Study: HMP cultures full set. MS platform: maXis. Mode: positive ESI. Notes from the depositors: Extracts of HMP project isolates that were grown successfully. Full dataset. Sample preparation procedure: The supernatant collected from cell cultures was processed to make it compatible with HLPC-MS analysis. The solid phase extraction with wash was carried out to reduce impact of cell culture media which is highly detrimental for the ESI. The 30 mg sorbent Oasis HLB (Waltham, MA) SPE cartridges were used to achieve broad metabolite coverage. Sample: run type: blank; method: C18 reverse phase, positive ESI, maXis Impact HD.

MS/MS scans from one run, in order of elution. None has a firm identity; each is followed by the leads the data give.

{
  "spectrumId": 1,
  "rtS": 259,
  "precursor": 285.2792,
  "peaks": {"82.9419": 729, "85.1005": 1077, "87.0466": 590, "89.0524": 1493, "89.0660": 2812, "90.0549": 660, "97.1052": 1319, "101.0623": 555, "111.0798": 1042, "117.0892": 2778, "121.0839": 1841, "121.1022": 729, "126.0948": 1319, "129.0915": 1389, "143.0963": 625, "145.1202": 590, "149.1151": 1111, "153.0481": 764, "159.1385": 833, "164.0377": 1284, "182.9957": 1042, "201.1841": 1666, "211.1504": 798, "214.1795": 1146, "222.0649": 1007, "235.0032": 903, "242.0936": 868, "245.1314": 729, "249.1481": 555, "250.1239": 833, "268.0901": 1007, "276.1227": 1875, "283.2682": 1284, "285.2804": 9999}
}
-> Best ion formula, uncertain: C18H37O2+. Much of the strong signal is not assigned to this ion.

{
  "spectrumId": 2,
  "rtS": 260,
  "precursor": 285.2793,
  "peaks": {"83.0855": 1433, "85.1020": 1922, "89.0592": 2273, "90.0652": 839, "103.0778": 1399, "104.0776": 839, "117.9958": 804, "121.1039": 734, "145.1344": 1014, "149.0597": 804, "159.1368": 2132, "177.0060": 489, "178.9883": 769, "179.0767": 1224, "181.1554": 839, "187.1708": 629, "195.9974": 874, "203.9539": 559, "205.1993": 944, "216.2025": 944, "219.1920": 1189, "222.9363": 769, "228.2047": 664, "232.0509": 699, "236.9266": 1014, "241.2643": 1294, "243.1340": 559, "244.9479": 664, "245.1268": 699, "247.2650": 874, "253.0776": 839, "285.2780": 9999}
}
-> The ion is C18H37O2+.

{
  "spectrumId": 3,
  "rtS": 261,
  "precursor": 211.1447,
  "peaks": {"80.9520": 173, "85.0732": 187, "86.0949": [1239, "C5H12N+ (loss of C6H7NO2)"], "97.0642": [216, "C6H9O+ (loss of C5H10N2O)"], "98.0623": 511, "102.9447": 231, "107.0859": [202, "C8H11+ (loss of C3H8N2O2)"], "111.1175": [144, "C8H15+ (loss of C3H4N2O2)"], "114.0457": [144, "C9H6+•"], "114.0908": [641, "C6H12NO+ (loss of C5H7NO)"], "125.9887": 166, "127.0854": [173, "C6H11N2O+ (loss of C5H8O)"], "135.0040": 122, "135.1133": [108, "C5H15N2O2+ (loss of C6H4)"], "137.0763": 231, "138.1267": [209, "C9H16N+ (loss of C2H3NO2)"], "139.0736": 166, "140.1451": 382, "149.0114": 202, "154.0566": 195, "155.0749": 130, "155.1573": 173, "167.0192": 180, "169.0680": 173, "183.1491": [937, "C10H19N2O+ (loss of CO)"], "184.1576": 166, "187.0014": 122, "203.0207": 144, "209.1288": 122, "211.1453": [9999, "C11H19N2O2+ precursor"]}
}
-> Tentatively Cyclo(proline-leucine), CC(C)CC1NC(=O)C2CCCN2C1=O or a related isomer (C11H18N2O2, [M+H]+). Likely class: Carboxylic acids and derivatives.
Candidates for C11H18N2O2 [M+H]+, with the chance of each: Cyclo(proline-leucine), CC(C)CC1NC(=O)C2CCCN2C1=O, p=0.32 | CCCCC1NC(=O)C2CCCN2C1=O, p=0.08 | something else, p=0.60

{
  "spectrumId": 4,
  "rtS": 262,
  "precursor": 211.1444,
  "peaks": {"86.0957": [1664, "C5H12N+ (loss of C6H7NO2)"], "88.9536": 222, "98.0589": [509, "C5H8NO+ (loss of C6H11NO)"], "113.9866": 208, "114.0907": [581, "C6H12NO+ (loss of C5H7NO)"], "115.0977": 179, "122.0804": 122, "125.0751": 165, "125.1074": [129, "C7H13N2+ (loss of C4H6O2)"], "126.0775": 179, "127.0853": [229, "C6H11N2O+ (loss of C5H8O)"], "127.1044": 201, "138.1275": [646, "C9H16N+ (loss of C2H3NO2)"], "143.9934": 330, "154.0762": 108, "155.1609": 294, "168.9758": 194, "181.1322": [208, "C10H17N2O+ (loss of CH2O)"], "183.1487": [861, "C10H19N2O+ (loss of CO)"], "184.1769": 158, "185.1573": 93, "186.9356": 151, "193.0779": 215, "195.1262": 108, "202.9277": 129, "203.0350": 215, "206.0345": 294, "211.1437": [9999, "C11H19N2O2+ precursor"]}
}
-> Tentatively Cyclo(proline-leucine), CC(C)CC1NC(=O)C2CCCN2C1=O or a related isomer (C11H18N2O2, [M+H]+). Likely class: Carboxylic acids and derivatives.
Candidates for C11H18N2O2 [M+H]+, with the chance of each: Cyclo(proline-leucine), CC(C)CC1NC(=O)C2CCCN2C1=O, p=0.57 | CCCCC1NC(=O)C2CCCN2C1=O, p=0.04 | something else, p=0.39

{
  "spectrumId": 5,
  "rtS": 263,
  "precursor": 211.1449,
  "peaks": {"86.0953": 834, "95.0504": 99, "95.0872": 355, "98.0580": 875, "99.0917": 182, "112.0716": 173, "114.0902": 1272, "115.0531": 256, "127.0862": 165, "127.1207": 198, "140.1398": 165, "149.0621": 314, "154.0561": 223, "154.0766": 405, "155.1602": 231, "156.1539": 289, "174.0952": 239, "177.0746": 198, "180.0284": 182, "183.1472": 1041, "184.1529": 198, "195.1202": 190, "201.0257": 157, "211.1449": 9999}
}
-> Tentatively Cyclo(proline-leucine), CC(C)CC1NC(=O)C2CCCN2C1=O or a related isomer (C11H18N2O2, [M+H]+).

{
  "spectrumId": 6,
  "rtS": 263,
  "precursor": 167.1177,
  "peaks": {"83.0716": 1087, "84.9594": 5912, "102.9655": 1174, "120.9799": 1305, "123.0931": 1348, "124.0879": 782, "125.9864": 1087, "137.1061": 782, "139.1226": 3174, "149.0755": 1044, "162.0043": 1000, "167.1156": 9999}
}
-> Mass differences fit CO to 139.1226, CH2O to 137.1061. Low-mass fragments fit 139.1226 C8H15N2+.

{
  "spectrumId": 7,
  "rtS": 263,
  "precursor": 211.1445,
  "peaks": {"82.0606": 146, "84.9601": 153, "86.0963": [1964, "C5H12N+ (loss of C6H7NO2)"], "87.1001": 253, "95.0816": 276, "98.0596": [345, "C5H8NO+ (loss of C6H11NO)"], "114.0944": 184, "122.0844": 184, "127.0837": 568, "138.1152": 253, "140.1406": 184, "153.0641": 207, "154.0710": 476, "155.0573": 230, "155.1545": [430, "C9H19N2+ (loss of C2O2)"], "163.0109": 169, "164.1258": 161, "166.1215": [192, "C10H16NO+ (loss of CH3NO)"], "167.0053": 146, "169.0106": 100, "169.0977": [215, "C8H13N2O2+ (loss of C3H6)"], "179.0775": 215, "181.1294": 161, "183.1151": 177, "183.1489": [721, "C10H19N2O+ (loss of CO)"], "184.1450": 230, "185.1613": 169, "193.0857": 146, "204.9783": 215, "211.1443": [9999, "C11H19N2O2+ precursor"]}
}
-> Tentatively Cyclo(proline-leucine), CC(C)CC1NC(=O)C2CCCN2C1=O or a related isomer (C11H18N2O2, [M+H]+). Likely class: Carboxylic acids and derivatives.
Candidates for C11H18N2O2 [M+H]+, with the chance of each: Cyclo(proline-leucine), CC(C)CC1NC(=O)C2CCCN2C1=O, p=0.32 | CCCCC1NC(=O)C2CCCN2C1=O, p=0.07 | something else, p=0.61

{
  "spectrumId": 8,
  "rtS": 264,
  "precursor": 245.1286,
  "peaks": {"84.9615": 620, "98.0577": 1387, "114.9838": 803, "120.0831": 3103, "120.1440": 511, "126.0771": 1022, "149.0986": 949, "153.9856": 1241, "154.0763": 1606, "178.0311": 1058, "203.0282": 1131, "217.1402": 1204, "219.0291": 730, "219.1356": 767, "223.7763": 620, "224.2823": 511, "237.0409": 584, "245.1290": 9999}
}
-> Best ion formula, uncertain: C14H17N2O2+.

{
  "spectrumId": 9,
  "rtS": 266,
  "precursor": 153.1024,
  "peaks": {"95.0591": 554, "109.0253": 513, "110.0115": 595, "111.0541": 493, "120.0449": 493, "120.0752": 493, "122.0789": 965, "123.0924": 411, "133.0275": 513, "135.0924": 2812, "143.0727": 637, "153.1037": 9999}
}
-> Mass differences fit H2O to 135.0924, CH2O to 123.0924, C3H6 to 111.0541. Low-mass fragments fit 123.0924 C7H11N2+.

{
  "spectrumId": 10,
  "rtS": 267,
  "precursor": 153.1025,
  "peaks": {"93.0193": 649, "95.0567": 474, "107.0614": 632, "110.0547": 474, "118.0071": 246, "122.0820": 1544, "123.0910": [2859, "C7H11N2+ (loss of CH2O)"], "125.1061": [438, "C7H13N2+ (loss of CO)"], "127.0840": 403, "131.9762": 263, "135.0901": [3088, "C8H11N2+ (loss of H2O)"], "136.0949": 1088, "138.0900": 456, "153.1031": [9999, "C8H13N2O+ precursor"]}
}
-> Likely formula C8H12N2O ([M+H]+, ion C8H13N2O+). A better scan would help confirm this.

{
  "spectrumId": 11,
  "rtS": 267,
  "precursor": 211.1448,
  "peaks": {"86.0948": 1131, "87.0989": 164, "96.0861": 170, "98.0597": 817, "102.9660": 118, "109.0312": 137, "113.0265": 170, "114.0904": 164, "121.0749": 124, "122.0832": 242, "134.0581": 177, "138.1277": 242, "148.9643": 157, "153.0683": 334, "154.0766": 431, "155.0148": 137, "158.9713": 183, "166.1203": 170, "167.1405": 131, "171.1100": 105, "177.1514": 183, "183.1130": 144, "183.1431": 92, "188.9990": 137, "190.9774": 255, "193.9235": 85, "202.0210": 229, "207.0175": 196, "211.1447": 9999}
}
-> Best ion formula, uncertain: C11H19N2O2+.

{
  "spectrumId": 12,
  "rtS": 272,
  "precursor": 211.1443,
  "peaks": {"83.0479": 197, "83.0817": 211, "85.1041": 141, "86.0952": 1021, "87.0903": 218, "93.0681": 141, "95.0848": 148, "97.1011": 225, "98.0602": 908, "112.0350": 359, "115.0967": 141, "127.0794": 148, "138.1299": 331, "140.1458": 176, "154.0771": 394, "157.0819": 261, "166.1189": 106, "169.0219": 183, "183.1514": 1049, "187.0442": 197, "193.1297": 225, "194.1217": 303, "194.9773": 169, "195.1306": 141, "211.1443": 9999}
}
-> The ion is C11H19N2O2+.

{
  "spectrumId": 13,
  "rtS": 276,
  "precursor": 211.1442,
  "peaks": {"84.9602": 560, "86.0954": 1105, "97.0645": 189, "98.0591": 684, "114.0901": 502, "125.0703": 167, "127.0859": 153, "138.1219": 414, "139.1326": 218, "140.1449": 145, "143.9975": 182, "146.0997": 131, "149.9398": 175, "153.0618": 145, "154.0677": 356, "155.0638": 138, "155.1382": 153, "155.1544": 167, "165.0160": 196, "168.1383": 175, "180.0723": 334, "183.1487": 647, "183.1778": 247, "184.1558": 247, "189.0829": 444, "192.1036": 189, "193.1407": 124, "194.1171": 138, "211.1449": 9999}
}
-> Tentatively Cyclo(proline-leucine), CC(C)CC1NC(=O)C2CCCN2C1=O or a related isomer (C11H18N2O2, [M+H]+).

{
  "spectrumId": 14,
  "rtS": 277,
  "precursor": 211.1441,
  "peaks": {"84.9625": 227, "86.0956": [1970, "C5H12N+ (loss of C6H7NO2)"], "87.0963": 209, "98.0586": [417, "C5H8NO+ (loss of C6H11NO)"], "102.9688": 184, "110.0580": 135, "112.0243": 227, "114.0908": [368, "C6H12NO+ (loss of C5H7NO)"], "115.0961": 196, "122.0590": [160, "C7H8NO+ (loss of C4H11NO)"], "125.9849": 196, "129.0633": 92, "138.1297": 552, "139.0060": 215, "139.1290": 147, "140.1436": [117, "C9H18N+ (loss of C2HNO2)"], "146.9774": 110, "154.0733": [552, "C7H10N2O2+•"], "155.0988": 135, "169.0300": 264, "178.1210": 203, "182.0664": 184, "183.1509": 540, "188.9945": 166, "189.0823": 160, "206.0358": 147, "207.1460": 203, "211.1442": [9999, "C11H19N2O2+ precursor"]}
}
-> Likely formula C11H18N2O2 ([M+H]+, ion C11H19N2O2+). Likely class: Carboxylic acids and derivatives.
Candidates for C11H18N2O2 [M+H]+, with the chance of each: Cyclo(proline-leucine), CC(C)CC1NC(=O)C2CCCN2C1=O, p=0.32 | CCCCC1NC(=O)C2CCCN2C1=O, p=0.05 | something else, p=0.63

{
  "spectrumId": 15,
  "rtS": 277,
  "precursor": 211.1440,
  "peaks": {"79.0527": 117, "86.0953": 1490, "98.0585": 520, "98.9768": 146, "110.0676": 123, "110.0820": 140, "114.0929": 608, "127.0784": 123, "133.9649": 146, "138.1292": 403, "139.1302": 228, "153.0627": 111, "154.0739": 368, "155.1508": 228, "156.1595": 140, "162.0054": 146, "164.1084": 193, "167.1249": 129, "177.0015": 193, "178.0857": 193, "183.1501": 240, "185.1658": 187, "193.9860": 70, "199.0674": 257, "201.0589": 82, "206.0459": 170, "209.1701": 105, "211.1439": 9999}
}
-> Tentatively Cyclo(proline-leucine), CC(C)CC1NC(=O)C2CCCN2C1=O or a related isomer (C11H18N2O2, [M+H]+).

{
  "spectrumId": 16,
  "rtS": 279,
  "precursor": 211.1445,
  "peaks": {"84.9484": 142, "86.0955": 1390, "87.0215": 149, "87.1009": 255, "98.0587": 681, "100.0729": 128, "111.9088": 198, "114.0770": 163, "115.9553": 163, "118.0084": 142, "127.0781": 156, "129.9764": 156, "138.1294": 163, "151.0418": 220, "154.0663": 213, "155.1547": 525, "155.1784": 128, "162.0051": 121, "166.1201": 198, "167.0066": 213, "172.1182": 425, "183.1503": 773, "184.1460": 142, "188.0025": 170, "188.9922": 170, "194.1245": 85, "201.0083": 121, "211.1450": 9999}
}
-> Best ion formula, uncertain: C11H19N2O2+.
